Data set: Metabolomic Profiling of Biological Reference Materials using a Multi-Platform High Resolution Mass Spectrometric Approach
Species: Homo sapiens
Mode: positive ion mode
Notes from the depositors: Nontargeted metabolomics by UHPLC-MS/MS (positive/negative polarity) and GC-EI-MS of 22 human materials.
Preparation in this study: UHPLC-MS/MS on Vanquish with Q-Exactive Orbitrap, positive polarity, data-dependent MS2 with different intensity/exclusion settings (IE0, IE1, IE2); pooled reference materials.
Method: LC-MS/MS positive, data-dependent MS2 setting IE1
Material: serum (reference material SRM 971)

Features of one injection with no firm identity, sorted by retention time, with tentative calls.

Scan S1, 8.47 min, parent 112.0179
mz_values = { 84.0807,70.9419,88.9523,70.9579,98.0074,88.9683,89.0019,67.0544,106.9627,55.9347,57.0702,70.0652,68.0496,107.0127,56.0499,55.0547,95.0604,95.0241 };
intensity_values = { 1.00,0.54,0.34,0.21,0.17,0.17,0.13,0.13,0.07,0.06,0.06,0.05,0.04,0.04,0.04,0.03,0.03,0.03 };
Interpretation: Reads as inorganic or metal-containing ion.

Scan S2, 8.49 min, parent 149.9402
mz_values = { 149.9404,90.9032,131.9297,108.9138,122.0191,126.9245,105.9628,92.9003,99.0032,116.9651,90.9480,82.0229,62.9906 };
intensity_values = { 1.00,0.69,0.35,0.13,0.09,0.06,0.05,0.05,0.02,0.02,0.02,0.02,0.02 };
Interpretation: Reads as inorganic or metal-containing ion.

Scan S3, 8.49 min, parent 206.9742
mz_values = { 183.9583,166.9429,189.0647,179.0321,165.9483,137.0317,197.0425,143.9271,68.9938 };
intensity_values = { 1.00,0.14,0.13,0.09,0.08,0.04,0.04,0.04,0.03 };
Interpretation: Reads as inorganic or metal-containing ion.

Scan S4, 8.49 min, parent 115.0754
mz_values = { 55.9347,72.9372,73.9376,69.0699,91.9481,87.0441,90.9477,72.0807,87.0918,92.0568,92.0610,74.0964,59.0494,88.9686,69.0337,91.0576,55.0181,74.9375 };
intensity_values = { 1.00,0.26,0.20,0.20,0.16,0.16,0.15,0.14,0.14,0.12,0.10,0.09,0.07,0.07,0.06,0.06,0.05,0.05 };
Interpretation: Ion C6H11O2+, likely [M+H]+ of C6H10O2; structure open. Some main peaks are unassigned, so the spectrum may be mixed.

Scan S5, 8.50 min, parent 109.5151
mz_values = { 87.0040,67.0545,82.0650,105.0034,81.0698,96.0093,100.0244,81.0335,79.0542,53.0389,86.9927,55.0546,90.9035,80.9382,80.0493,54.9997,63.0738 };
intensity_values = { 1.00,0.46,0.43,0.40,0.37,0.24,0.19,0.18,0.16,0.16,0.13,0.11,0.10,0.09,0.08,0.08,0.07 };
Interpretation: No formula scored well. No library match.

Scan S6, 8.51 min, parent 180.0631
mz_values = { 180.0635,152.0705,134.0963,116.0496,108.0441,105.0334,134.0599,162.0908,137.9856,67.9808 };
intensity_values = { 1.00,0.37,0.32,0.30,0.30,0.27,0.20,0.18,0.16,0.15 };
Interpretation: Best ion formula, uncertain: C7H11NNaO3+. This ion alone may not settle the call.

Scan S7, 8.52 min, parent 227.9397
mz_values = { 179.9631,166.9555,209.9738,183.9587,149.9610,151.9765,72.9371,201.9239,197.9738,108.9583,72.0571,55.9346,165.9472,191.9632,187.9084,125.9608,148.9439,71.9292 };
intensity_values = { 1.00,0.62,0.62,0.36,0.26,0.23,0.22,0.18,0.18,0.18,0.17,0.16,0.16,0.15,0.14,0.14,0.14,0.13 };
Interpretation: Reads as inorganic or metal-containing ion.

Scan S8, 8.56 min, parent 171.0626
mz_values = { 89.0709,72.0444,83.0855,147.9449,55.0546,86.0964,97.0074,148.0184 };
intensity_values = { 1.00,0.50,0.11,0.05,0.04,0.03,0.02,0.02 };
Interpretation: Best ion formula, uncertain: C6H12NaO4+.

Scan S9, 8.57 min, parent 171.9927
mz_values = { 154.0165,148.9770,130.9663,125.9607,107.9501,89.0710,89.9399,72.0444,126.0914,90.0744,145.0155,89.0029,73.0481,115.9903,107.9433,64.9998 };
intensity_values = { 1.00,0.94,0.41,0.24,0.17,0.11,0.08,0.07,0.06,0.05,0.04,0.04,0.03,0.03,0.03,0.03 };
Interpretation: Reads as inorganic or metal-containing ion.

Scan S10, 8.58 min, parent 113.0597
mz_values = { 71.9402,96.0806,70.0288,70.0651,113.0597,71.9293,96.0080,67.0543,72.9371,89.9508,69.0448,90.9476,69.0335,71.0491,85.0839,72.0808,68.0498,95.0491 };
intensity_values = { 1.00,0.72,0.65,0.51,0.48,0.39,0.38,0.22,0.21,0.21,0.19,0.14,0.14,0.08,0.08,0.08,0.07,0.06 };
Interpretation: Precursor loses CH2O2 to 67.0543. Low-mass fragments fit 95.0491 C6H7O+, 71.0491 C4H7O+, 70.0288 C3H4NO+, 69.0448 C3H5N2+, 69.0335 C4H5O+, 68.0498 C4H6N+, 67.0543 C5H7+. No formula scored well. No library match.

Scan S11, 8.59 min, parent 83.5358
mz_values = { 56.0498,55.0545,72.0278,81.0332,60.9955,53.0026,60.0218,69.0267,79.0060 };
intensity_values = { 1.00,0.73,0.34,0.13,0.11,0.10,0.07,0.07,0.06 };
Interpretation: No formula scored well. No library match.

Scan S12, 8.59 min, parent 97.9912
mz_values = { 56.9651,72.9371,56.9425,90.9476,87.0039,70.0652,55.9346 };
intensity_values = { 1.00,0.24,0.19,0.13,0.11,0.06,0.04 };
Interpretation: Reads as inorganic or metal-containing ion.

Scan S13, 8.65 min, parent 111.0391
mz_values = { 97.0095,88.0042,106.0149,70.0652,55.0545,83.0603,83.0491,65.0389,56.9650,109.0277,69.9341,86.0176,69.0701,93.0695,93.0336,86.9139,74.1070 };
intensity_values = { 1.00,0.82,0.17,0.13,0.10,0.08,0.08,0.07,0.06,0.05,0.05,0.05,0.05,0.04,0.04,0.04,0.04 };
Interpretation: No formula scored well. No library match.

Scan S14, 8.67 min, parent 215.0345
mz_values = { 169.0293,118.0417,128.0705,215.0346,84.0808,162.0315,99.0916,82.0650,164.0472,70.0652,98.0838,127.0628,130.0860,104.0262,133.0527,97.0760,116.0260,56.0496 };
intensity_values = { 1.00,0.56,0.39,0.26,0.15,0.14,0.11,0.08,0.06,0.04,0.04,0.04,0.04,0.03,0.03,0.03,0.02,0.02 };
ann = ["C5H11Cl2N2+ loss of CH2O2","C5H9ClN+ loss of CH4ClNO2","","precursor","C5H10N+ loss of CH3Cl2NO2","","C5H11N2+ loss of CH2Cl2O2","C5H8N+ loss of CH5Cl2NO2","C6H11ClNO2+ loss of H2ClN","C4H8N+ loss of C2H5Cl2NO2","","","","","","","",""]
Interpretation: Ion C6H13Cl2N2O2+, likely [M+H]+ of C6H12Cl2N2O2; structure open. Likely class: Carboxylic acids and derivatives.
Structure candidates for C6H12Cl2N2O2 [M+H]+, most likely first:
- 2,6-bis(chloroamino)hexanoic acid, O=C(O)C(CCCCNCl)NCl: 0.53
- 2-amino-6-(dichloroamino)hexanoic acid, NC(CCCCN(Cl)Cl)C(=O)O: 0.16
- not listed: 0.31

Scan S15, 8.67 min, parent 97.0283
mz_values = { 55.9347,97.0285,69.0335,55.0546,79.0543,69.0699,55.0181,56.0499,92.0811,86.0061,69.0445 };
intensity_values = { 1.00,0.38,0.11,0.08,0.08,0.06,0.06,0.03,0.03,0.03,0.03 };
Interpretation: Best ion formula, uncertain: C5H5O2+.

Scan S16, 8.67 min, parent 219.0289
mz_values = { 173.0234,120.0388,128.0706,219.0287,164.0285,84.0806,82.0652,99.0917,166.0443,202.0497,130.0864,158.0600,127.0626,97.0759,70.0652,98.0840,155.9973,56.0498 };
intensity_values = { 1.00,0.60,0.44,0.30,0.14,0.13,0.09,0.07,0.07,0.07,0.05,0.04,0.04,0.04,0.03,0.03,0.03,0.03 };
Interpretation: Best ion formula, uncertain: C9H9ClN2NaO+. This ion alone may not settle the call. Some main peaks are unassigned, so the spectrum may be mixed.

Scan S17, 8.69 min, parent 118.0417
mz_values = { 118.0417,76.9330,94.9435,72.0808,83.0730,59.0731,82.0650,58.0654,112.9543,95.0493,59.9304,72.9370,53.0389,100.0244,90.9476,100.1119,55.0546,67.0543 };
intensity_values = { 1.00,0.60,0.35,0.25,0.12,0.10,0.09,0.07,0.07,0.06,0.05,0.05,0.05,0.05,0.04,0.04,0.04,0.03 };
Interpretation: The ion is C5H9ClN+. May be an in-source fragment.

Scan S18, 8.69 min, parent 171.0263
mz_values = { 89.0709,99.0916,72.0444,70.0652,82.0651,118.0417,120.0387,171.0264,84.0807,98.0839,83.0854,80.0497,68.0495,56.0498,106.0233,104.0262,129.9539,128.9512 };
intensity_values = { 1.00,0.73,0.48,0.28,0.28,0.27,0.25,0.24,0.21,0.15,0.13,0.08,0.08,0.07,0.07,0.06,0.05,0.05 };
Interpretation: The ion is C5H11Cl2N2+. What was isolated is the M+2 isotope of that ion.

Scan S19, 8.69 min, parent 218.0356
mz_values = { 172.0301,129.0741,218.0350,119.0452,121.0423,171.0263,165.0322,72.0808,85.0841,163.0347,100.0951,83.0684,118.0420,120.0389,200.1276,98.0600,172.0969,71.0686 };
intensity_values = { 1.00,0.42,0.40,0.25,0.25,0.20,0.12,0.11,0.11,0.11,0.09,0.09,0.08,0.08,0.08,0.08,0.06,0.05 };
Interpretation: Precursor loses CH2O2 to 172.0301. No formula scored well. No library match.

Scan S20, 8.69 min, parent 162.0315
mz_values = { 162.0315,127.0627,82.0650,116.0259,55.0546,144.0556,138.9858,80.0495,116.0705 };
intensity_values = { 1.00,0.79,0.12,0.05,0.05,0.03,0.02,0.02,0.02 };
ann = ["precursor","","C5H8N+ loss of CHClO2","C5H7ClN+ loss of CH2O2","C4H7+ loss of C2H2ClNO2","","","",""]
Interpretation: Best ion formula, uncertain: C6H9ClNO2+. May be an in-source fragment.

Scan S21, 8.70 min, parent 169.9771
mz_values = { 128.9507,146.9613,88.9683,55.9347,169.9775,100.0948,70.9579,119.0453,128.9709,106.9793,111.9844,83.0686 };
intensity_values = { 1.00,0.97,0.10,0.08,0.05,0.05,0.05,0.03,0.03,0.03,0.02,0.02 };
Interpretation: Reads as inorganic or metal-containing ion.

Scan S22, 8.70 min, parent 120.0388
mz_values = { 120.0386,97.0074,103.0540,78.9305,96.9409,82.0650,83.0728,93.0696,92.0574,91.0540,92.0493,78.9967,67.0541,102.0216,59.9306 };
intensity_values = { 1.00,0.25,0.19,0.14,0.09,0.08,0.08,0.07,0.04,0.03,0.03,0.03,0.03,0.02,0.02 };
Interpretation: No formula scored well. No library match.

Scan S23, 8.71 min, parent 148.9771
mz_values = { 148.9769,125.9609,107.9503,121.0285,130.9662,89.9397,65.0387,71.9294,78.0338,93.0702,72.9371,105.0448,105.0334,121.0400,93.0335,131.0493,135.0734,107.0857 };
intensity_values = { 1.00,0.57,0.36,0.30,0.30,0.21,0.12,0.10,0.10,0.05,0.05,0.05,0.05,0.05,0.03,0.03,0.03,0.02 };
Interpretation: Reads as iron adduct ion (FeC2H7NO3+).

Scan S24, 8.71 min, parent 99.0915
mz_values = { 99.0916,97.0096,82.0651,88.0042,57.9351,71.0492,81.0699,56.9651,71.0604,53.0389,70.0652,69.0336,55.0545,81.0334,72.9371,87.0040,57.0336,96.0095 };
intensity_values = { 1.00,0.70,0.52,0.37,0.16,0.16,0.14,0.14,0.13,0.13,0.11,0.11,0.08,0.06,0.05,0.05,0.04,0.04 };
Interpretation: Ion C5H11N2+, likely [M+H]+ of C5H10N2; structure open.

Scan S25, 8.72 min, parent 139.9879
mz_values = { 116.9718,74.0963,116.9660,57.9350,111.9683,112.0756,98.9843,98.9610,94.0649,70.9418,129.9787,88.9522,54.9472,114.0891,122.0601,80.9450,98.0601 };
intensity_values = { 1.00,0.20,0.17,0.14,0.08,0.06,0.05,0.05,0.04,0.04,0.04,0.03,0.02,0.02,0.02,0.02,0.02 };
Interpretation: Reads as inorganic or metal-containing ion.
